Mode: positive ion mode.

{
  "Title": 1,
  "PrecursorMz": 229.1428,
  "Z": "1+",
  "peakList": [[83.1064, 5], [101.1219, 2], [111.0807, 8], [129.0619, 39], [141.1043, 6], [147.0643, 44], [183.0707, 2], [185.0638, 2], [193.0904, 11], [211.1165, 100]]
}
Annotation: Best ion formula, uncertain: C12H21O4+. This scan alone may not settle the call. Some main peaks are unassigned, so the spectrum may be mixed. Eluted at 7.7 min.

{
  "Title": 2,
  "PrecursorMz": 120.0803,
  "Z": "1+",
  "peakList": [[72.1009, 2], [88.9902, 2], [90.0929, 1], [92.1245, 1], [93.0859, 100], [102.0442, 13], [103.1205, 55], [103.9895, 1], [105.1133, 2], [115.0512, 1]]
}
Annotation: Best ion formula, uncertain: C8H10N+. This scan alone may not settle the call. Some main peaks are unassigned, so the spectrum may be mixed. Eluted at 7.9 min.

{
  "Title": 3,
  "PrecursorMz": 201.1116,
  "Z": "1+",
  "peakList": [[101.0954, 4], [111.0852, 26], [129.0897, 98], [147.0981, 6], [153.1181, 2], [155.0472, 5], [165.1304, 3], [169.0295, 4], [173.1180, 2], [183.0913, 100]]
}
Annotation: Best ion formula, uncertain: C10H17O4+. This scan alone may not settle the call. Some main peaks are unassigned, so the spectrum may be mixed. Eluted at 7.7 min.

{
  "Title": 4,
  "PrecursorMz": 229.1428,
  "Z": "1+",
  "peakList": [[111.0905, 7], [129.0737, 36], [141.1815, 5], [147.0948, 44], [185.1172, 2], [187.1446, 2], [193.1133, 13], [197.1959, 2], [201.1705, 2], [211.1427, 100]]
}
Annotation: Best ion formula, uncertain: C12H21O4+. This scan alone may not settle the call. Some main peaks are unassigned, so the spectrum may be mixed. Eluted at 7.8 min.

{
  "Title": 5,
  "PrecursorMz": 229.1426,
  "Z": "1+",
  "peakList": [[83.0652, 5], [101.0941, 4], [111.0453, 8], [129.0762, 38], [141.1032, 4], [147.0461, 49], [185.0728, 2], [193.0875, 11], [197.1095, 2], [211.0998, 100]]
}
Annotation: Composition C12H21O4+; not identified further. This scan alone may not settle the call. Some main peaks are unassigned, so the spectrum may be mixed. Eluted at 7.7 min.

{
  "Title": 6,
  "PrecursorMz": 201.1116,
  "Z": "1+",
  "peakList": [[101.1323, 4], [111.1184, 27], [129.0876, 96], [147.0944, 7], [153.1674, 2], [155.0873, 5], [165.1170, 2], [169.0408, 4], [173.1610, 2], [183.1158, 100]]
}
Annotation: Best ion formula, uncertain: C10H17O4+. This scan alone may not settle the call. Some main peaks are unassigned, so the spectrum may be mixed. Eluted at 7.7 min.

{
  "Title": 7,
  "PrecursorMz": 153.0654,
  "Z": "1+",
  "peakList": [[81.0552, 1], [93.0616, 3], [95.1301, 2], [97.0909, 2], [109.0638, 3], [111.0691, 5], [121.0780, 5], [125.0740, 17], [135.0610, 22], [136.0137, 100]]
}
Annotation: Best ion formula, uncertain: C7H9N2O2+. This scan alone may not settle the call. Some main peaks are unassigned, so the spectrum may be mixed. Eluted at 7.8 min.

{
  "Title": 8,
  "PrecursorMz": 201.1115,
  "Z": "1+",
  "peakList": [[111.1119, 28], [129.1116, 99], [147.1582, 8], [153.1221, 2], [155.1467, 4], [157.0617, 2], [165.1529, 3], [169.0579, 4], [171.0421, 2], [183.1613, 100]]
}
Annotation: Best ion formula, uncertain: C10H17O4+. This scan alone may not settle the call. Some main peaks are unassigned, so the spectrum may be mixed. Eluted at 7.7 min.

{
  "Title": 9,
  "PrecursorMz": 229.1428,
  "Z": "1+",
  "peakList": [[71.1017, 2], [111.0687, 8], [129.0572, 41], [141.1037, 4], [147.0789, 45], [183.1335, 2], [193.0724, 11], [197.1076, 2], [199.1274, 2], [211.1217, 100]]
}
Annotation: Best ion formula, uncertain: C12H21O4+. This scan alone may not settle the call. Some main peaks are unassigned, so the spectrum may be mixed. Eluted at 7.8 min.

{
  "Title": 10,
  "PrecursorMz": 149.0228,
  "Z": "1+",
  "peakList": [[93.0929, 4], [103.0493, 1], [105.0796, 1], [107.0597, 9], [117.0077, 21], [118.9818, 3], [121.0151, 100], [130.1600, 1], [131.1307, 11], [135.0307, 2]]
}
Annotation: Best ion formula, uncertain: C8H5O3+. This scan alone may not settle the call. Some main peaks are unassigned, so the spectrum may be mixed. Eluted at 7.6 min.

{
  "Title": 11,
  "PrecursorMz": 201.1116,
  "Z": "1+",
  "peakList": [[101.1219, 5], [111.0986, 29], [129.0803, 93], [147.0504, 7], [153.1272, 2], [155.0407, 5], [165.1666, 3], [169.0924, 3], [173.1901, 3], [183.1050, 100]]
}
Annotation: Best ion formula, uncertain: C10H17O4+. This scan alone may not settle the call. Some main peaks are unassigned, so the spectrum may be mixed. Eluted at 7.6 min.

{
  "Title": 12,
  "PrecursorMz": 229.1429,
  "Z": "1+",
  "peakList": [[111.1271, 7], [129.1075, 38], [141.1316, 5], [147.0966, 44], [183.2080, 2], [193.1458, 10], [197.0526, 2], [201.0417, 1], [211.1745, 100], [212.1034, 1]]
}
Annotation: Best ion formula, uncertain: C12H21O4+. This scan alone may not settle the call. Some main peaks are unassigned, so the spectrum may be mixed. Eluted at 7.9 min.

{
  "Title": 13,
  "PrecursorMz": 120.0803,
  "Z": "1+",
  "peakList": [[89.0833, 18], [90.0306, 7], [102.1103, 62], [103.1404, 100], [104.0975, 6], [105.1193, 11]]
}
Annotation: Best ion formula, uncertain: C8H10N+. This scan alone may not settle the call. Some main peaks are unassigned, so the spectrum may be mixed. Eluted at 7.8 min.

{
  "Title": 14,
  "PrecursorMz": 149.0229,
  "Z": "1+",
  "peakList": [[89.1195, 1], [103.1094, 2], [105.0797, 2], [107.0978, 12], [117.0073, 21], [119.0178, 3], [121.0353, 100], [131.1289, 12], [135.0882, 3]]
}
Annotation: Best ion formula, uncertain: C8H5O3+. This scan alone may not settle the call. Some main peaks are unassigned, so the spectrum may be mixed. Eluted at 7.7 min.

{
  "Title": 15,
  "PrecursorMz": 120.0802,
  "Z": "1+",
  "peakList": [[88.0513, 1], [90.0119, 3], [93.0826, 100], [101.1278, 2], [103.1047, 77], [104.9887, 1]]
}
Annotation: Best ion formula, uncertain: C8H10N+. This scan alone may not settle the call. Some main peaks are unassigned, so the spectrum may be mixed. Eluted at 7.9 min.

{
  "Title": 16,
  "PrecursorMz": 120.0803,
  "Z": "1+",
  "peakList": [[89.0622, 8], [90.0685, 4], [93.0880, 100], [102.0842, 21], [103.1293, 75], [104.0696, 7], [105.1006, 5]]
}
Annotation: Best ion formula, uncertain: C8H10N+. This scan alone may not settle the call. Some main peaks are unassigned, so the spectrum may be mixed. Eluted at 7.9 min.

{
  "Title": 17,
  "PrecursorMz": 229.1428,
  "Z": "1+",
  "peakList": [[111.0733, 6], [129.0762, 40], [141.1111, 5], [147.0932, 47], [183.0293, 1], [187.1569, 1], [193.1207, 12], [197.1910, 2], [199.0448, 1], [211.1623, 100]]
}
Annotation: Best ion formula, uncertain: C12H21O4+. This scan alone may not settle the call. Some main peaks are unassigned, so the spectrum may be mixed. Eluted at 7.7 min.

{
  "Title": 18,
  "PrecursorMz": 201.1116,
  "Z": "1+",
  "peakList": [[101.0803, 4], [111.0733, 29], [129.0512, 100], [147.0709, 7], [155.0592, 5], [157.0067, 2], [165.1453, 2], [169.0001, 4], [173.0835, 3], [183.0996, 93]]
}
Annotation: Best ion formula, uncertain: C10H17O4+. This scan alone may not settle the call. Some main peaks are unassigned, so the spectrum may be mixed. Eluted at 7.6 min.

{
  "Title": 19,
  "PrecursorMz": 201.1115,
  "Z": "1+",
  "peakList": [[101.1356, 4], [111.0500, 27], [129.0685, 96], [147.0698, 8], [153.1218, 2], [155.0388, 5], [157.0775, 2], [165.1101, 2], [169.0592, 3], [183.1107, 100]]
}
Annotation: Best ion formula, uncertain: C10H17O4+. This scan alone may not settle the call. Some main peaks are unassigned, so the spectrum may be mixed. Eluted at 7.7 min.

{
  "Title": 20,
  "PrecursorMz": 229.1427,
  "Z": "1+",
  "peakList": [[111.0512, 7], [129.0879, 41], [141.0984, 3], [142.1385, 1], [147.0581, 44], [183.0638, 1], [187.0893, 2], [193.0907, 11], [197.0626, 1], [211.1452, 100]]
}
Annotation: Composition C12H21O4+; not identified further. This scan alone may not settle the call. Some main peaks are unassigned, so the spectrum may be mixed. Eluted at 7.7 min.

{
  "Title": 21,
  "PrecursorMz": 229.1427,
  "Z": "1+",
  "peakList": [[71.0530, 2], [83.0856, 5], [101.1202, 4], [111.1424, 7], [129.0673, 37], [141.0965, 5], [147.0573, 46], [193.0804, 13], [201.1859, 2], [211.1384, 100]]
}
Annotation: Best ion formula, uncertain: C12H21O4+. This scan alone may not settle the call. Some main peaks are unassigned, so the spectrum may be mixed. Eluted at 7.8 min.

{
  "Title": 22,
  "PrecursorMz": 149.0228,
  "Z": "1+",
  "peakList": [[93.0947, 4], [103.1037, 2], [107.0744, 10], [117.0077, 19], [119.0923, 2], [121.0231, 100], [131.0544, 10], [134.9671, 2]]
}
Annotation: Best ion formula, uncertain: C8H5O3+. This scan alone may not settle the call. Some main peaks are unassigned, so the spectrum may be mixed. Eluted at 7.7 min.

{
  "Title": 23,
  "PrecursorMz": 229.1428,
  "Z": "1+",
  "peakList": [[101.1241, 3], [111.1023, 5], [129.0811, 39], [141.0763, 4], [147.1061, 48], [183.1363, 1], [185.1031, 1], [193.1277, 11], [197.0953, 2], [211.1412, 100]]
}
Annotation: Best ion formula, uncertain: C12H21O4+. This scan alone may not settle the call. Some main peaks are unassigned, so the spectrum may be mixed. Eluted at 7.8 min.

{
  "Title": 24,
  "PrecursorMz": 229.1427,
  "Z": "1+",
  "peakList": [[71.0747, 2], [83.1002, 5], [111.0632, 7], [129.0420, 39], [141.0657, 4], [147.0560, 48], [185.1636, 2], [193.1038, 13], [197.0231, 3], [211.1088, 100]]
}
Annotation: Best ion formula, uncertain: C12H21O4+. This scan alone may not settle the call. Some main peaks are unassigned, so the spectrum may be mixed. Eluted at 7.9 min.

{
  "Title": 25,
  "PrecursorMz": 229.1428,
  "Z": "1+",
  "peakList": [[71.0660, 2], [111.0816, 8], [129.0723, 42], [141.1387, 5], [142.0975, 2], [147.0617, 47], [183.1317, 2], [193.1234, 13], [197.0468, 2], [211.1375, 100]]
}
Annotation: Best ion formula, uncertain: C12H21O4+. This scan alone may not settle the call. Some main peaks are unassigned, so the spectrum may be mixed. Eluted at 7.7 min.

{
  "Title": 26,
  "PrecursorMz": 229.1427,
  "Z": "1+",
  "peakList": [[83.1047, 5], [111.0538, 6], [129.0512, 32], [141.0794, 4], [147.0486, 44], [183.0348, 2], [185.0682, 2], [193.0984, 13], [197.0334, 2], [211.1342, 100, "C12H19O3+"]]
}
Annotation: Composition C12H21O4+; not identified further. This scan alone may not settle the call. Eluted at 7.9 min.

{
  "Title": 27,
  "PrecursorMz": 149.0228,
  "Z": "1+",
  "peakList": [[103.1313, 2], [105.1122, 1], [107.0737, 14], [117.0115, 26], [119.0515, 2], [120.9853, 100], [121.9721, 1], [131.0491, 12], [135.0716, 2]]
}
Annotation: Best ion formula, uncertain: C8H5O3+. This scan alone may not settle the call. Some main peaks are unassigned, so the spectrum may be mixed. Eluted at 7.8 min.

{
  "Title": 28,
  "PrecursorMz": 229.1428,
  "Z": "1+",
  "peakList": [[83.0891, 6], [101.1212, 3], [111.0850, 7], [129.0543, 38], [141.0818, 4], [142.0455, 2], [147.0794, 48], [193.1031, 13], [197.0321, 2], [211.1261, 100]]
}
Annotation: Best ion formula, uncertain: C12H21O4+. This scan alone may not settle the call. Some main peaks are unassigned, so the spectrum may be mixed. Eluted at 7.9 min.

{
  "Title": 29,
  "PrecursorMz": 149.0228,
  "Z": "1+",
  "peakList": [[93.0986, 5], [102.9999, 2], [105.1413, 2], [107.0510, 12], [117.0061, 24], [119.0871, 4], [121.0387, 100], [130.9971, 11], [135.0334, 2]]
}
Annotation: Best ion formula, uncertain: C8H5O3+. This scan alone may not settle the call. Some main peaks are unassigned, so the spectrum may be mixed. Eluted at 7.7 min.

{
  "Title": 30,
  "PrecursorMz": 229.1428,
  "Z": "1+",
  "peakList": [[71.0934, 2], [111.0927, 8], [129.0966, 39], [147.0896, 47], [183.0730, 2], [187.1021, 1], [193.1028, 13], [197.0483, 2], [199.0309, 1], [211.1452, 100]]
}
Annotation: Best ion formula, uncertain: C12H21O4+. This scan alone may not settle the call. Some main peaks are unassigned, so the spectrum may be mixed. Eluted at 7.9 min.

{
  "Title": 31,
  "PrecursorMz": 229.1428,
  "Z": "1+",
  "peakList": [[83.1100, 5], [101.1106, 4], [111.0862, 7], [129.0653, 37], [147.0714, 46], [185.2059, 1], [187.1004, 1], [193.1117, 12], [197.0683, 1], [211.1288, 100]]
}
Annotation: Ion C12H21O4+, likely [M+H]+ of C12H20O4; structure open. Eluted at 7.6 min.

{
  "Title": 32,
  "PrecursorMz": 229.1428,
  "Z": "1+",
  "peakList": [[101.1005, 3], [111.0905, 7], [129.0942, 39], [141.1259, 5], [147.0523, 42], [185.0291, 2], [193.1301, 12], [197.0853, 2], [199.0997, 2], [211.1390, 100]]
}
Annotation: Composition C12H21O4+; not identified further. This scan alone may not settle the call. Some main peaks are unassigned, so the spectrum may be mixed. Eluted at 7.8 min.

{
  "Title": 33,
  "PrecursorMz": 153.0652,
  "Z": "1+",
  "peakList": [[71.0786, 1], [81.0954, 3], [83.0839, 2], [107.1034, 7], [121.0773, 4], [122.1191, 2], [123.0707, 1], [125.0848, 32], [135.0835, 37], [136.0395, 100, "C7H6NO2+"]]
}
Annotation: Ion C7H9N2O2+, likely [M+H]+ of C7H8N2O2; structure open. Eluted at 7.7 min.
Structure candidates for C7H8N2O2 [M+H]+, most likely first: N1-Methyl-4-pyridone-3-carboxamide, Cn1ccc(=O)c(C(N)=O)c1 28% | something else 72%

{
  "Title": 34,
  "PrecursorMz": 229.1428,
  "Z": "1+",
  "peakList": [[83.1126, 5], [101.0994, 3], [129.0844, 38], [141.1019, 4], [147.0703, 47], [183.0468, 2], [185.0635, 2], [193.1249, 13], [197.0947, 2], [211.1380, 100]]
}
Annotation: Best ion formula, uncertain: C12H21O4+. This scan alone may not settle the call. Some main peaks are unassigned, so the spectrum may be mixed. Eluted at 7.6 min.

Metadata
Organism or sample type: Homo sapiens
MS platform: LTQ Orbitrap Velos (Thermo Scientific)
Run details: material: maternal plasma
Dataset: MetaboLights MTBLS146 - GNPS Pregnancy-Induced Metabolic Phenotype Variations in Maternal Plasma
Tags: Homo sapiens
